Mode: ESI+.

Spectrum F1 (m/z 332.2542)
high (>30%): 114.092 [C6H12NO+]
mid (10-30%): 241.155 / 259.165 [C12H23N2O4+ loss of C4H11N] / 74.097 [C4H12N+] / 224.128
low (<10%): 96.081 [C6H10N+] / 206.118 / 131.118 [C6H15N2O+] / 128.071 / 111.045
Call: Ion formula probably C16H34N3O4+. Elutes at 2.2 min.

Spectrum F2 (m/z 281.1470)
high (>30%): 281.147 [C12H22N2NaO4+ (precursor)]
mid (10-30%): 153.100 [C6H14N2NaO+ loss of C6H8O3]
low (<10%): 263.136 / 263.102 / 192.102 [C11H14NO2+ loss of CH8NNaO2] / 175.076 [C11H11O2+ loss of CH11N2NaO2] / 249.122 [C11H18N2NaO3+ loss of CH4O] / 119.086 [C9H11+ loss of C3H11N2NaO4] / 147.080 [C10H11O+ loss of C2H11N2NaO3] / 161.095 [C9H14NaO+ loss of C3H8N2O3] / 151.037 [C6H8NaO3+ loss of C6H14N2O] / 124.075 [C7H10NO+ loss of C5H12NNaO3] / 105.070 [C8H9+ loss of C4H13N2NaO4] / 189.092 [C12H13O2+ loss of H9N2NaO2] / 149.096 [C10H13O+ loss of C2H9N2NaO3] / 219.162 / 217.085 / 219.187 / 236.090 [C10H15NNaO4+ loss of C2H7N] / 121.065 [C8H9O+ loss of C4H13N2NaO3] / 69.034 [C4H5O+] / 145.101 [C11H13+ loss of CH9N2NaO4] / 235.108 / 121.102 [C9H13+ loss of C3H9N2NaO4] / 162.091 [C10H12NO+ loss of C2H10NNaO3]
Call: C12H22N2NaO4+; most likely C12H22N2O4 as [M+Na]+. No structure assigned. Elutes at 2.2 min.

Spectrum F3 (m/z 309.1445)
high (>30%): 309.145 [C15H21N2O5+ (precursor)] / 291.134
mid (10-30%): 291.096 / 124.076 [C7H10NO+ loss of C8H11NO4] / 218.859 / 217.087 [C13H13O3+ loss of C2H8N2O2] / 168.066 [C8H10NO3+ loss of C7H11NO2] / 263.099 / 175.076 [C11H11O2+ loss of C4H10N2O3] / 263.137 / 189.091 [C12H13O2+ loss of C3H8N2O3] / 203.070 [C12H11O3+ loss of C3H10N2O2] / 173.096 [C12H13O+ loss of C3H8N2O4] / 159.081 [C11H11O+ loss of C4H10N2O4] / 292.119 [C15H18NO5+ loss of NH3] / 220.097 [C12H14NO3+ loss of C3H7NO2] / 265.156 [C14H21N2O3+ loss of CO2] / 161.096 [C11H13O+ loss of C4H8N2O4]
low (<10%): 145.101 [C11H13+ loss of C4H8N2O5] / 138.092 [C8H12NO+ loss of C7H9NO4] / 147.081 [C10H11O+ loss of C5H10N2O4] / 264.123 / 246.112 / 133.101 [C10H13+ loss of C5H8N2O5] / 119.086 [C9H11+ loss of C6H10N2O5] / 273.123 / 131.086 [C10H11+ loss of C5H10N2O5] / 175.111 / 122.060 [C7H8NO+ loss of C8H13NO4] / 203.107 [C13H15O2+ loss of C2H6N2O3] / 176.108 [C11H14NO+ loss of C4H7NO4] / 83.050 [C5H7O+] / 245.085 / 177.091 [C11H13O2+ loss of C4H8N2O3] / 74.097 [C4H12N+] / 247.144
Call: Ion formula probably C15H21N2O5+. Elutes at 2.2 min.

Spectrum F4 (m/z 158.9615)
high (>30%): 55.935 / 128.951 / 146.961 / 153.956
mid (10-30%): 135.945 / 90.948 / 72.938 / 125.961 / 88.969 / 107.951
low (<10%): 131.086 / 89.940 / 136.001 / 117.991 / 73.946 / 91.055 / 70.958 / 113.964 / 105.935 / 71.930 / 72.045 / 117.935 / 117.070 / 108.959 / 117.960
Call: Likely inorganic or metal-containing ion. Elutes at 2.3 min.

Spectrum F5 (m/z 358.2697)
high (>30%): 358.270 [C18H36N3O4+ (precursor)] / 114.092 [C6H12NO+ (*C(=O)CCCCCN)] / 228.159 [C12H22NO3+ (*CCCCCC(=O)NCCCCCC(=O)O)] / 245.186 [C12H25N2O3+ (*NCCCCCC(=O)NCCCCCC(=O)O)]
mid (10-30%): 341.243 / 227.175 [C12H23N2O2+ (*C(=O)CCCCCNC(=O)CCCCCN)] / 96.081 [C6H10N+] / 132.102 [C6H14NO2+ (*NCCCCCC(=O)O)] / 340.259 / 209.165 [C12H21N2O+ loss of C6H15NO3]
low (<10%): 69.070 [C5H9+] / 322.249 / 113.108 [C6H13N2+] / 115.076 / 79.055 / 97.065
Call: [M+H]+ of C18H35N3O4, probably 6-[6-(6-aminohexanoylamino)hexanoylamino]hexanoic acid, NCCCCCC(=O)NCCCCCC(=O)NCCCCCC(=O)O. Elutes at 2.3 min.
Possible structures for C18H35N3O4 [M+H]+ (probability): 0.71 6-[6-(6-aminohexanoylamino)hexanoylamino]hexanoic acid, NCCCCCC(=O)NCCCCCC(=O)NCCCCCC(=O)O; 0.29 not listed

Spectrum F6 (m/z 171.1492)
high (>30%): 89.071 [C3H9N2O+ loss of C6H10] / 72.045 [C3H6NO+ loss of C6H13N] / 171.149 [C9H19N2O+ (precursor)]
mid (10-30%): 83.086 [C6H11+ loss of C3H8N2O] / 148.977
low (<10%): 55.055 [C4H7+ loss of C5H12N2O] / 111.044 / 143.085 / 128.062 / 156.094 / 130.966 / 89.941 / 125.059 / 97.065 / 97.029 / 79.055 / 153.054 / 147.944 / 107.950
Call: C9H19N2O+; most likely C9H18N2O as [M+H]+. No structure assigned. Elutes at 2.3 min.
Possible structures for C9H18N2O [M+H]+ (probability): 0.14 3-Cyclohexyl-1,1-dimethylurea, CN(C)C(=O)NC1CCCCC1; 0.86 not listed

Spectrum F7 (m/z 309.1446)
high (>30%): 309.144 [C15H21N2O5+ (precursor)] / 291.133
mid (10-30%): 263.140 [C14H19N2O3+ loss of CH2O2] / 217.086 [C13H13O3+ loss of C2H8N2O2] / 263.095 / 291.094 / 124.076 [C7H10NO+ loss of C8H11NO4] / 201.092 [C13H13O2+ loss of C2H8N2O3] / 173.096 [C12H13O+ loss of C3H8N2O4] / 175.075 / 203.070 / 145.101 [C11H13+ loss of C4H8N2O5] / 189.090 / 147.080 [C10H11O+ loss of C5H10N2O4] / 245.083 [C14H13O4+ loss of CH8N2O] / 135.081 [C9H11O+ loss of C6H10N2O4] / 246.112 / 159.080 [C11H11O+ loss of C4H10N2O4] / 247.143
low (<10%): 161.096 [C11H13O+ loss of C4H8N2O4] / 149.059 [C9H9O2+ loss of C6H12N2O3] / 265.153 / 157.101 / 292.120 [C15H18NO5+ loss of NH3] / 149.096 [C10H13O+ loss of C5H8N2O4] / 204.102 [C12H14NO2+ loss of C3H7NO3] / 199.076 [C13H11O2+ loss of C2H10N2O3] / 291.171 / 74.097 [C4H12N+] / 273.121 / 147.092 [C9H11N2+ loss of C6H10O5] / 93.070 [C7H9+] / 203.106 / 245.123 / 140.071 [C7H10NO2+ loss of C8H11NO3] / 110.060 [C6H8NO+ loss of C9H13NO4]
Call: Ion formula probably C15H21N2O5+. Elutes at 2.3 min.

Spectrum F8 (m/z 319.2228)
high (>30%): 100.076 [C5H10NO+] / 74.097 [C4H12N+]
mid (10-30%): 246.133
low (<10%): 273.116 / 57.071 [C4H9+] / 227.106 / 157.101 [C12H13+ loss of C3H18N2O5] / 301.115 / 228.123 / 227.070 / 159.080 [C11H11O+ loss of C4H20N2O4] / 171.080 [C12H11O+ loss of C3H20N2O4] / 199.075 / 185.096 / 83.050 [C5H7O+] / 171.117 [C13H15+ loss of C2H16N2O5] / 255.070 / 199.112 / 255.102 / 273.079 / 105.070 [C8H9+] / 187.076 / 173.096 [C12H13O+ loss of C3H18N2O4] / 245.082 / 229.085 / 200.128 [C10H18NO3+ loss of C5H13NO2] / 203.106 / 143.086 [C11H11+ loss of C4H20N2O5] / 217.085 / 195.116 / 159.117 [C12H15+ loss of C3H16N2O5] / 183.117 / 147.081 [C10H11O+ loss of C5H20N2O4] / 131.085 [C10H11+ loss of C5H20N2O5] / 111.044 [C6H7O2+] / 192.102
Call: C15H31N2O5+; most likely C15H27NO5 as [M+NH4]+. No structure assigned. A better scan would help confirm this. Elutes at 2.4 min.

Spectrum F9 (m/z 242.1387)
high (>30%): 114.092 [C6H12NO+ loss of C6H8O3] / 83.086 [C6H11+ loss of C6H9NO4]
mid (10-30%): 196.133 [C11H18NO2+ loss of CH2O2] / 104.071 [C4H10NO2+ loss of C8H10O2] / 214.144 [C11H20NO3+ loss of CO] / 58.066 [C3H8N+ loss of C9H12O4] / 168.139 [C10H18NO+ loss of C2H2O3] / 69.071 [C5H9+ loss of C7H11NO4]
low (<10%): 224.127 / 96.081 [C6H10N+ loss of C6H10O4] / 55.055 [C4H7+ loss of C8H13NO4] / 196.097 [C10H14NO3+ loss of C2H6O] / 129.091 [C7H13O2+ loss of C5H7NO2] / 111.081 [C7H11O+ loss of C5H9NO3] / 156.102 / 190.985 / 224.091 / 178.087 / 182.082 / 105.070 / 110.097 / 210.076 / 136.076 / 100.076 / 164.070 / 224.166 / 227.176 / 192.965 / 111.044
Call: Composition C12H20NO4+; not identified further. A better scan would help confirm this. Elutes at 2.4 min.

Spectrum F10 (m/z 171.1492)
high (>30%): 89.071 [C3H9N2O+ loss of C6H10] / 72.045 [C3H6NO+ loss of C6H13N] / 171.149 [C9H19N2O+ (precursor)]
mid (10-30%): 83.086 [C6H11+ loss of C3H8N2O] / 55.055 [C4H7+ loss of C5H12N2O] / 127.050 / 148.977
low (<10%): 111.044 / 143.086 / 156.093 / 125.060 / 83.050 [C5H7O+ loss of C4H12N2] / 128.062 / 153.054 / 97.065 [C6H9O+ loss of C3H10N2] / 130.967 / 71.013 / 73.065 / 89.940 / 109.065 / 111.081 / 153.091 / 69.070 / 107.951 / 58.065 / 81.070 / 139.038
Call: C9H19N2O+; most likely C9H18N2O as [M+H]+. No structure assigned. Elutes at 2.4 min.
Possible structures for C9H18N2O [M+H]+ (probability): 0.13 3-Cyclohexyl-1,1-dimethylurea, CN(C)C(=O)NC1CCCCC1; 0.87 not listed

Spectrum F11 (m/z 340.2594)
high (>30%): 114.092 [C6H12NO+] / 209.165 [C12H21N2O+ loss of C6H13NO2] / 340.259 [C18H34N3O3+ (precursor)] / 96.081 [C6H10N+] / 227.175 [C12H23N2O2+ loss of C6H11NO] / 322.249 / 113.108 [C6H13N2+]
mid (10-30%): 69.071 [C5H9+] / 226.191 [C12H24N3O+ loss of C6H10O2]
low (<10%): 228.159 [C12H22NO3+ loss of C6H12N2] / 79.055 [C6H7+] / 115.076 [C6H11O2+] / 97.065 [C6H9O+] / 74.097 / 208.181 / 210.149
Call: [M+H]+ of C18H33N3O3, probably O=C1CCCCCNC(=O)CCCCCNC(=O)CCCCCN1. Likely class: Lactams. Elutes at 2.4 min.
Possible structures for C18H33N3O3 [M+H]+ (probability): 0.75 O=C1CCCCCNC(=O)CCCCCNC(=O)CCCCCN1; 0.25 not listed

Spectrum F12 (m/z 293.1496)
high (>30%): 293.150 [C15H21N2O4+ (precursor)]
mid (10-30%): 275.138 / 201.090 / 261.123 / 275.100 / 265.154 / 247.100
low (<10%): 124.076 [C7H10NO+ loss of C8H11NO3] / 159.081 [C11H11O+ loss of C4H10N2O3] / 248.128 [C14H18NO3+ loss of CH3NO] / 173.096 [C12H13O+ loss of C3H8N2O3] / 175.075 / 187.076 [C12H11O2+ loss of C3H10N2O2] / 147.081 [C10H11O+ loss of C5H10N2O3] / 229.087 [C14H13O3+ loss of CH8N2O] / 177.091 [C11H13O2+ loss of C4H8N2O2] / 145.101 [C11H13+ loss of C4H8N2O4] / 162.091 [C10H12NO+ loss of C5H9NO3] / 131.086 [C10H11+ loss of C5H10N2O4] / 163.075 [C10H11O2+ loss of C5H10N2O2] / 195.113 [C10H15N2O2+ loss of C5H6O2] / 133.101 [C10H13+ loss of C5H8N2O4] / 145.065 [C10H9O+ loss of C5H12N2O3] / 105.070 [C8H9+ loss of C7H12N2O4] / 159.117 [C12H15+ loss of C3H6N2O4] / 187.111 / 109.065 [C7H9O+ loss of C8H12N2O3] / 189.090 / 122.060 [C7H8NO+ loss of C8H13NO3] / 107.086 [C8H11+ loss of C7H10N2O4] / 175.112 [C12H15O+ loss of C3H6N2O3] / 201.054 [C12H9O3+ loss of C3H12N2O] / 161.097 [C11H13O+ loss of C4H8N2O3] / 119.086 [C9H11+ loss of C6H10N2O4] / 276.122 / 247.142
Call: Ion formula probably C15H21N2O4+. Elutes at 2.5 min.

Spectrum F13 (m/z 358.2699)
high (>30%): 114.092 [C6H12NO+] / 358.269 [C18H36N3O4+ (precursor)] / 228.159 [C12H22NO3+ loss of C6H14N2O] / 74.097 [C4H12N+] / 245.186 [C12H25N2O3+ loss of C6H11NO] / 227.175 [C12H23N2O2+ loss of C6H13NO2]
mid (10-30%): 341.243 / 96.081 [C6H10N+] / 132.102 [C6H14NO2+] / 340.259 / 209.164
low (<10%): 69.071 [C5H9+] / 322.248 / 97.066 [C6H9O+] / 103.039 [C4H7O3+] / 294.099 / 323.112 / 220.782 / 115.076 [C6H11O2+] / 113.107 [C6H13N2+] / 57.071 [C4H9+] / 89.060 / 245.212 / 165.056 / 234.076 / 79.055 / 220.760 / 75.100 / 248.093 / 276.086 / 119.086 / 240.805 / 159.080 / 294.040 / 81.034 / 52.923
Call: Tentatively 6-[6-(6-aminohexanoylamino)hexanoylamino]hexanoic acid, NCCCCCC(=O)NCCCCCC(=O)NCCCCCC(=O)O (C18H35N3O4, [M+H]+). Elutes at 2.5 min.
Possible structures for C18H35N3O4 [M+H]+ (probability): 0.69 6-[6-(6-aminohexanoylamino)hexanoylamino]hexanoic acid, NCCCCCC(=O)NCCCCCC(=O)NCCCCCC(=O)O; 0.31 not listed

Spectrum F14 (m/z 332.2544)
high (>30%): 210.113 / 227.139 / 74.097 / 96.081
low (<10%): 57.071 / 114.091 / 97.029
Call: Candidate ion formulas, none certain: C16H34N3O4+ (54% of fragment height). Small ions: 114.091 C6H12NO+, 96.081 C6H10N+, 74.097 C4H12N+, 57.071 C4H9+. Elutes at 2.5 min.

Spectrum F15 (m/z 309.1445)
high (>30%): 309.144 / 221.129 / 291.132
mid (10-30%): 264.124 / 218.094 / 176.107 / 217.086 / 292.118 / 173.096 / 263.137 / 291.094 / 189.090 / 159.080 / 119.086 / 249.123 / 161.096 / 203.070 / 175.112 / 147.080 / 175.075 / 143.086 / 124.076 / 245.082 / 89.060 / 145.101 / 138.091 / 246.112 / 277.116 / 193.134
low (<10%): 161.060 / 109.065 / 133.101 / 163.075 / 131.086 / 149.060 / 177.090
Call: Losses from the precursor: NH3 to 292.118, CH3NO to 264.124, C2H4O2 to 249.123. Small ions: 161.096 C11H13O+, 143.086 C11H11+, 131.086 C10H11+, 119.086 C9H11+, 109.065 C7H9O+, 89.060 C4H9O2+. Possible markers: 89.060 (polyethylene glycol unit). Elutes at 2.5 min.

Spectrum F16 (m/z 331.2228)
high (>30%): 74.097 [C4H12N+]
mid (10-30%): 186.113 [C9H16NO3+ loss of C7H15NO2] / 114.092 [C6H12NO+]
low (<10%): 57.071 [C4H9+] / 90.056 [C3H8NO2+] / 168.102 / 126.092
Call: C16H31N2O5+; most likely C16H30N2O5 as [M+H]+. No structure assigned. A better scan would help confirm this. Elutes at 2.6 min.

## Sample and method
Source given for the study: environmental samples
Acquired on: Q Exactive HF
Study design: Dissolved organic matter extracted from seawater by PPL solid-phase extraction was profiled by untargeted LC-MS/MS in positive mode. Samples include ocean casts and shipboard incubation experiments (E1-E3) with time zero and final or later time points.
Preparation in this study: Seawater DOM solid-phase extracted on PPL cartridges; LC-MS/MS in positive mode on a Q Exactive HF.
Sample: method: LC-MS/MS positive mode, Q Exactive HF; setting: incubation experiment E3; material: seawater dissolved organic matter; extract: PPL solid-phase extraction
Dataset: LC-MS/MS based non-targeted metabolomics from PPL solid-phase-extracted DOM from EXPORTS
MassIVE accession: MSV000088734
